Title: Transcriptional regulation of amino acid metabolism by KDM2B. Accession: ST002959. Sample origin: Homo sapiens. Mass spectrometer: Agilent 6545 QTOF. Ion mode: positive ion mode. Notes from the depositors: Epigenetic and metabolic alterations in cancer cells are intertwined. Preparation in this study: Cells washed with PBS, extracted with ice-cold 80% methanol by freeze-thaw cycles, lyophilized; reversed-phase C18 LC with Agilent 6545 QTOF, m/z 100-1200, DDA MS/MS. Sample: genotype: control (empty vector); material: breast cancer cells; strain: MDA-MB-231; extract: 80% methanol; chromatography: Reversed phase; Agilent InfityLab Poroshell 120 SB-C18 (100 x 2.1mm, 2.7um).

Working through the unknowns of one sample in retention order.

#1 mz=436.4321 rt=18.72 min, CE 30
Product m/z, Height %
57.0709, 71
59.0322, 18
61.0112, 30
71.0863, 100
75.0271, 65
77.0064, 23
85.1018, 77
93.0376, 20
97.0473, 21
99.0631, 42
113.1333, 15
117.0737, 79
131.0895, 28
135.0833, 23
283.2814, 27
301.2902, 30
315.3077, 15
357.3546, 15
Small ions: 113.1333 C8H17+, 85.1018 C6H13+, 71.0863 C5H11+.

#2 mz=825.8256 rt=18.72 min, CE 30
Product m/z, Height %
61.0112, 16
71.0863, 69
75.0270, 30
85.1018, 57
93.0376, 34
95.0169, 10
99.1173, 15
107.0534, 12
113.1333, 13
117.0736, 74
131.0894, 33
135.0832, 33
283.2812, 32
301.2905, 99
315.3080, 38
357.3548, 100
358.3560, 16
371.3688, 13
Small ions: 113.1333 C8H17+, 99.1173 C7H15+, 85.1018 C6H13+, 71.0863 C5H11+.

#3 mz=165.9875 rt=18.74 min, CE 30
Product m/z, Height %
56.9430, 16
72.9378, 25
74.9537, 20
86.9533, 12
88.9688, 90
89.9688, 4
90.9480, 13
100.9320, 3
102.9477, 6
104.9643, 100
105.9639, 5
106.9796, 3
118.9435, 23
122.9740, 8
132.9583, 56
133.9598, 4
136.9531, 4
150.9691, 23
Reads as inorganic or metal-containing ion. (p = 0.80)

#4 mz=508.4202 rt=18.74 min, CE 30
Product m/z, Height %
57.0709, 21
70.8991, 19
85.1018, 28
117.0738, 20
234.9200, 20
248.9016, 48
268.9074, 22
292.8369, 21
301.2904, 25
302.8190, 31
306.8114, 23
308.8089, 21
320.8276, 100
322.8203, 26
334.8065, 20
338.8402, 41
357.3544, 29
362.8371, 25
Small ions: 85.1018 C6H13+.

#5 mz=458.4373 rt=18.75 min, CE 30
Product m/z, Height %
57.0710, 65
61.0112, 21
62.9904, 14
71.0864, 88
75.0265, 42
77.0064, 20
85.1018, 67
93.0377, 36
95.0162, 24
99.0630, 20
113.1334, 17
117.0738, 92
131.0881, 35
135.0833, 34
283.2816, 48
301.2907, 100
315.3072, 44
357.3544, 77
Small ions: 113.1334 C8H17+, 85.1018 C6H13+.

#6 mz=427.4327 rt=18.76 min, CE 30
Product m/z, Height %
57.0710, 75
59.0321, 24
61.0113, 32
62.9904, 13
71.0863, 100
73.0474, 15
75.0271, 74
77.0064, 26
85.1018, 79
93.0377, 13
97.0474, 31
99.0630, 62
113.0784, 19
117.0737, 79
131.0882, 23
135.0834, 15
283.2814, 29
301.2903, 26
Ranked ion formulas (unconfirmed): C28H59S+, score 0.13. Small ions: 85.1018 C6H13+, 71.0863 C5H11+.

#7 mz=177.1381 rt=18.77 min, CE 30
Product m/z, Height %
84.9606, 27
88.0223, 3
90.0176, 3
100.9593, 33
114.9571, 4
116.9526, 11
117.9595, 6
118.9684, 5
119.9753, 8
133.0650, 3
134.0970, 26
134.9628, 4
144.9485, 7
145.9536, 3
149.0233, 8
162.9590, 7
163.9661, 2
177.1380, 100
Ion formula probably C11H17N2+. This spectrum alone may not be enough to confirm it.

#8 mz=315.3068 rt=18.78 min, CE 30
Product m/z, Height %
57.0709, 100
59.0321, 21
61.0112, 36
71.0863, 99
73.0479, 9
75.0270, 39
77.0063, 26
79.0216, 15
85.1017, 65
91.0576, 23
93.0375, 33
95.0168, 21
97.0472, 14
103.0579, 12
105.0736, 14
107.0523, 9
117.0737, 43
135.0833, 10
Small ions: 85.1017 C6H13+, 71.0863 C5H11+.

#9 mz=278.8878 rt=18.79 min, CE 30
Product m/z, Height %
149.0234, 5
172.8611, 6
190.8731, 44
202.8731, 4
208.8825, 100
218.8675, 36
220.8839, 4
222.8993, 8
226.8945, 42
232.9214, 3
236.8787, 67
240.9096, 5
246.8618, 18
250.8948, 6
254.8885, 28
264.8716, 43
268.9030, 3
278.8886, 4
Reads as inorganic or metal-containing ion. (p = 0.80)

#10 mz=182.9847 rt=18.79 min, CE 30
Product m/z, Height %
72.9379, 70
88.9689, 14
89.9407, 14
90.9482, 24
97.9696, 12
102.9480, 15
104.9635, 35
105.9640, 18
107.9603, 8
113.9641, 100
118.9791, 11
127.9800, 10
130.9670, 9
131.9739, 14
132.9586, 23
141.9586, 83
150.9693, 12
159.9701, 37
Reads as inorganic or metal-containing ion. (p = 0.80)

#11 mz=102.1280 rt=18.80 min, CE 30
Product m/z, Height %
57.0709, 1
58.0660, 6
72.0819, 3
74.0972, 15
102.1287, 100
[M+H]+ of C6H15N, probably Triethylamine, CCN(CC)CC. Likely class: Organonitrogen compounds. (p = 0.78).
Candidates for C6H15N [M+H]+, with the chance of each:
  Triethylamine, CCN(CC)CC, p=0.78
  none of these, p=0.22
Fragment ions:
  57.0709 C4H9+
  58.0660 C3H8N+
  72.0819 C4H10N+
  74.0972 C4H12N+
  102.1287 precursor

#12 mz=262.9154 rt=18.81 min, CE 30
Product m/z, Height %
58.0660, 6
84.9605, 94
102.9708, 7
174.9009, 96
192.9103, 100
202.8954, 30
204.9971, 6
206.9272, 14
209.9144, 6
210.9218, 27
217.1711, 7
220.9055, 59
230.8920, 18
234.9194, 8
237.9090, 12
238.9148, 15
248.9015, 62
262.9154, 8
Reads as inorganic or metal-containing ion. (p = 0.80)

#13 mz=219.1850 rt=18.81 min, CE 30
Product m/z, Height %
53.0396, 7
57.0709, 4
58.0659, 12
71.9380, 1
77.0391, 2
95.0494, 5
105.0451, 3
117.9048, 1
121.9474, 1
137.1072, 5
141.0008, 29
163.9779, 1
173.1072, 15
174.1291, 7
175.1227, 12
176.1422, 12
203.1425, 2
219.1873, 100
Neutral losses: C2H7N to 174.1291. Small ions: 105.0451 C6H5N2+, 77.0391 C6H5+, 58.0659 C3H8N+.

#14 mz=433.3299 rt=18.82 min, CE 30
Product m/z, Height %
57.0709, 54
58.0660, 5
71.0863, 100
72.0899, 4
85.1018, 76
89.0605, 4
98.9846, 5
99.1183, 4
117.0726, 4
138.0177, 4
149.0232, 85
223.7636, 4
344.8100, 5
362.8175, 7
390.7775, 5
C27H45O4+; most likely C27H44O4 as [M+H]+. No structure assigned. Likely class: Benzene and substituted derivatives. (p = 0.91).
Candidates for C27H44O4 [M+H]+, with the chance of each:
  CC(C)CCCCCCCOC(=O)c1ccccc1C(=O)OCCCCCCC(C)C, p=0.14
  2-O-decyl 1-O-nonyl benzene-1,2-dicarboxylate, CCCCCCCCCCOC(=O)c1ccccc1C(=O)OCCCCCCCCC, p=0.09
  none of these, p=0.77
Fragment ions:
  57.0709 C4H9+
  71.0863 C5H11+
  85.1018 C6H13+
  149.0232 C8H5O3+

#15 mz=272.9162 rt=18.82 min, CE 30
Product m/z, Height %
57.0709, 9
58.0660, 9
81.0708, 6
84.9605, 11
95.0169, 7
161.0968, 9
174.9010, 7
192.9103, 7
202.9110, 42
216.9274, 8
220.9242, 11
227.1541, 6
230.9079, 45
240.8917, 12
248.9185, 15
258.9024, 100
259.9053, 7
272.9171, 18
Reads as inorganic or metal-containing ion. (p = 0.80)

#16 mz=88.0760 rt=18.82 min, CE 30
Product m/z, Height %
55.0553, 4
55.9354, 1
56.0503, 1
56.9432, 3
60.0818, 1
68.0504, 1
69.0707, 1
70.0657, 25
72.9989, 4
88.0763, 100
Neutral losses: H2O to 70.0657. Small ions: 70.0657 C4H8N+. Often a marker: 70.0657 (proline immonium); isomers are possible.

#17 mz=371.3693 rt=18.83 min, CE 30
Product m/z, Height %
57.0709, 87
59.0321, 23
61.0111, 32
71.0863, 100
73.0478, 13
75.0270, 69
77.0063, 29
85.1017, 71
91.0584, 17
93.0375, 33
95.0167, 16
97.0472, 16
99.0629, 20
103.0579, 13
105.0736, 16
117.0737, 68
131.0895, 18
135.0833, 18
Small ions: 85.1017 C6H13+, 71.0863 C5H11+.

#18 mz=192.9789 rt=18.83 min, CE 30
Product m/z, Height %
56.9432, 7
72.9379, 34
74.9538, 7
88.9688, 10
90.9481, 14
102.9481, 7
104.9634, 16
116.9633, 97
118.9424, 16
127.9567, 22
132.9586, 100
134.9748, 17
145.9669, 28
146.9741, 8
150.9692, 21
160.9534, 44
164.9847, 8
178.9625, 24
Reads as inorganic or metal-containing ion. (p = 0.80)

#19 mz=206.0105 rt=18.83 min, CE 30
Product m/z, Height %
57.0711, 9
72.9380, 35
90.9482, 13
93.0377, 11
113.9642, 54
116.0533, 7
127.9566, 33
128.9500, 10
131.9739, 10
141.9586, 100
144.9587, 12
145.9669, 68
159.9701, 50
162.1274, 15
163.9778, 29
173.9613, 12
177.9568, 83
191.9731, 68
Reads as inorganic or metal-containing ion. (p = 0.80)

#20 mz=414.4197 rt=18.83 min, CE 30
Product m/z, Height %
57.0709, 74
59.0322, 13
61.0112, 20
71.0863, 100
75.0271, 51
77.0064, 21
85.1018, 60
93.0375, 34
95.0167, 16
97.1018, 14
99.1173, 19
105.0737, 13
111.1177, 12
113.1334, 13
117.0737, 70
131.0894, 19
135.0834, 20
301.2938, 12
Small ions: 113.1334 C8H17+, 111.1177 C8H15+, 99.1173 C7H15+, 97.1018 C7H13+, 85.1018 C6H13+, 71.0863 C5H11+.

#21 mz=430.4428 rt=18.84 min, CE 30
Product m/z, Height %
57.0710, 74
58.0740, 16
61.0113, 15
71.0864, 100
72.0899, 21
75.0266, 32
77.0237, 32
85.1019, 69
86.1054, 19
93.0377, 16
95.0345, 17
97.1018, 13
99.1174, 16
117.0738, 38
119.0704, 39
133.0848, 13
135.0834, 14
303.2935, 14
Small ions: 119.0704 C5H11O3+, 99.1174 C7H15+, 97.1018 C7H13+, 85.1019 C6H13+, 77.0237 C2H5O3+.

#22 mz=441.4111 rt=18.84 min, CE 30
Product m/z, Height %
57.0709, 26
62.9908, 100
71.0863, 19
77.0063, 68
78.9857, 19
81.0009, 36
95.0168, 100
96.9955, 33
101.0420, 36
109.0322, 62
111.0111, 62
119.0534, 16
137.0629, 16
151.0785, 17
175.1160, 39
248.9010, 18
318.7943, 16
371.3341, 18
Small ions: 71.0863 C5H11+.

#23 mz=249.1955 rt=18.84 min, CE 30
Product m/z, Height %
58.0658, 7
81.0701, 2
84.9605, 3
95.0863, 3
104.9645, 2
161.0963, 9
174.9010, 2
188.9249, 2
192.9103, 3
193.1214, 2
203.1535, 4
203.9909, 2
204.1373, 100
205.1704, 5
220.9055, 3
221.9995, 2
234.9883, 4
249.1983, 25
Small ions: 161.0963 C11H13O+, 58.0658 C3H8N+.

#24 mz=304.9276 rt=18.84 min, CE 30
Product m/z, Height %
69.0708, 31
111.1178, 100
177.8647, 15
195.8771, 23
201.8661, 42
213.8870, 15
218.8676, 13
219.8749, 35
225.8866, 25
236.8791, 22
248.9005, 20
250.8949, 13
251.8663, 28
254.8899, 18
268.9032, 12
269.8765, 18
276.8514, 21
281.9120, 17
Reads as inorganic or metal-containing ion. (p = 0.80)

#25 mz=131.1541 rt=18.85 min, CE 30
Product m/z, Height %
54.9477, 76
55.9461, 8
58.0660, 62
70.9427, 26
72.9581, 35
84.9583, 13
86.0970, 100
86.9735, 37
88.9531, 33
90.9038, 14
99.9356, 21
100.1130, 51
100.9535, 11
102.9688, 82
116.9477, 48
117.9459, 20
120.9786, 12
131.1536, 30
C7H19N2+; most likely C7H18N2 as [M+H]+. No structure assigned. Much of the strong signal is not assigned to this ion.
